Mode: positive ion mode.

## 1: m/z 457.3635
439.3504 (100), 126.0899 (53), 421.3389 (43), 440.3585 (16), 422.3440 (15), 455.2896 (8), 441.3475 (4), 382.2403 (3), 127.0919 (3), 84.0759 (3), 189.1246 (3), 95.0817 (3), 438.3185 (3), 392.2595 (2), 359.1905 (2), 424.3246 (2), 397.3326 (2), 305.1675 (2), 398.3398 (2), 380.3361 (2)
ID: Mass differences fit H2O to 439.3504, 2 H2O to 421.3389. Tentative formulas, best first: C25H49N2O5+ (73% of fragment height). Top candidate: [M+H]+ of C25H48N2O5. Assuming C25H49N2O5+: main product ions: 439.3504 C25H47N2O4+, 421.3389 C25H45N2O3+, 126.0899 C7H12NO+. It comes off at 18.3 min.

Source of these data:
Species: Bacteria (unidentified marine isolate)
Instrument: micrOTOF-Q II
Study design: Marine bacteria isolates were grown in A1 liquid medium and extracted with ethyl acetate for molecular networking. Isolates are annotated with insecticidal and cytotoxic activity and origin.
Sample: material: bacterial culture extract; insecticidal activity class: C; medium: A1 liquid medium; extract: ethyl acetate; method: C18 reverse phase, ESI positive, micrOTOF-Q II
Project: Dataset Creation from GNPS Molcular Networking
